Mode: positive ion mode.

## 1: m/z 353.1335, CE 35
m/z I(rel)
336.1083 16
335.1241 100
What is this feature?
Neutral losses: NH3 to 336.1083, H2O to 335.1241. Ranked ion formulas (unconfirmed): C16H21N2O7+ 0.79. Assuming C16H21N2O7+: main product ions: 336.1083 C16H18NO7+, 335.1241 C16H19N2O6+. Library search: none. Eluted at 1955 s.

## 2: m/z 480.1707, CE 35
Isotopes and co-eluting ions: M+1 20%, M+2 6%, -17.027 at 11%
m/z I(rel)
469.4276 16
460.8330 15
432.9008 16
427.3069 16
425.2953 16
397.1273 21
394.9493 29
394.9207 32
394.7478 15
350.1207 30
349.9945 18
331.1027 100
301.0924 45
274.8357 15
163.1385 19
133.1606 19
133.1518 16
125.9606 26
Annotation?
Best ion formula, uncertain: C19H30NO13+. Much of the strong signal is not assigned to this ion. Eluted at 1984 s.

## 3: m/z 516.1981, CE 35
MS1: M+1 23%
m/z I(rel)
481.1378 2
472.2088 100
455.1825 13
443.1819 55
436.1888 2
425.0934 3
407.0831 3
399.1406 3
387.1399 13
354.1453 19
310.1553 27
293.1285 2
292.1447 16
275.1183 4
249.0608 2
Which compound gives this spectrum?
Neutral losses: CO2 to 472.2088, C6H10O5 to 354.1453. Ranked ion formulas (unconfirmed): C25H30N3O9+ 0.22. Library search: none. Eluted at 2090 s.

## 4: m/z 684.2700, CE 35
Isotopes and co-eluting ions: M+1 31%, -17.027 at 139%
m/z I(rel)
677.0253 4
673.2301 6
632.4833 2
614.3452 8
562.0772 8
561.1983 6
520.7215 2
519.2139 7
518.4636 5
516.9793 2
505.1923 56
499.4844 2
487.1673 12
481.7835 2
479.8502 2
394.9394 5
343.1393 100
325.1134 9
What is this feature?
Best ion formula, uncertain: C28H46NO18+. Confidence 0.81. Eluted at 2111 s.
Assigned peaks: m/z 325.1134 C12H21O10+ | m/z 343.1393 C16H23O8+ | m/z 487.1673 C18H31O15+ (loss of C10H15NO3) | m/z 505.1923 C22H33O13+ (loss of C6H13NO5)

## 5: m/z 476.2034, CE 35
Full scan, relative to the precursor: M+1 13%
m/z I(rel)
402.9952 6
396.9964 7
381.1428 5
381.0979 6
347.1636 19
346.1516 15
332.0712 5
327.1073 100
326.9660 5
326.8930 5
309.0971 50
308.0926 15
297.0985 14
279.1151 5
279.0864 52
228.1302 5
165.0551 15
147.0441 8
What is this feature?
Formula: undetermined. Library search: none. Eluted at 2133 s.

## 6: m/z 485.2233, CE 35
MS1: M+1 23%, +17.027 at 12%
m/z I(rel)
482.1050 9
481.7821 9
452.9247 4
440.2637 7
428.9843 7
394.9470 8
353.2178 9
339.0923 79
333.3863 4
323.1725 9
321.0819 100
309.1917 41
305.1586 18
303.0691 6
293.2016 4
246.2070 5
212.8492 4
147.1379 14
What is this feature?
Neutral losses: C6H8O6 to 309.1917. Formula: undetermined. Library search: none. Eluted at 2144 s.

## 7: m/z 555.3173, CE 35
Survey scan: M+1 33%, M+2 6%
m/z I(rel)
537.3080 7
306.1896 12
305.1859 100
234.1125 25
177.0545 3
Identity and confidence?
Tentatively COc1cc(C=CC(=O)NCCCNCCCCNCCCNC(=O)C=Cc2ccc(O)c(OC)c2)ccc1O or a related isomer (C30H42N4O6, [M+H]+). Confidence 0.50. Eluted at 2155 s.
Assigned peaks: m/z 234.1125 C13H16NO3+ | m/z 305.1859 C17H25N2O3+ | m/z 537.3080 C30H41N4O5+ (loss of H2O)
Ranked candidates for C30H42N4O6 [M+H]+: COc1cc(C=CC(=O)NCCCNCCCCNCCCNC(=O)C=Cc2ccc(O)c(OC)c2)ccc1O 0.36 | COc1cc(C=CC(=O)N(CCCN)CCCCN(CCCN)C(=O)C=Cc2ccc(O)c(OC)c2)ccc1O 0.08 | COc1cc(C=CC(=O)NCCCNCCCCN(CCCN)C(=O)C=Cc2ccc(O)c(OC)c2)ccc1O (in silico) 0.03 | other 0.53

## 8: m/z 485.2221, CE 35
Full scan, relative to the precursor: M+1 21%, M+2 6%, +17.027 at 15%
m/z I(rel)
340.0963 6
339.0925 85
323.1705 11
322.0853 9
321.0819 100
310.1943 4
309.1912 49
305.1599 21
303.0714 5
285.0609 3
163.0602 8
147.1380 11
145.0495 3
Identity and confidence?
Neutral losses: C6H10O5 to 323.1705, C6H8O6 to 309.1912, C6H12O6 to 305.1599. Formula: undetermined. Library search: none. Eluted at 2173 s.

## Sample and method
Listed for the study as a whole: Petroselinum crispum, blank sample
Mass spectrometer: LTQ-FT (Thermo Fisher Scientific)
Run details: treatment: cultivation shelf grown; organism: Petroselinum crispum; tissue: root; cultivar: Paramount
Dataset: LC-MS analysis of parsley
Accession: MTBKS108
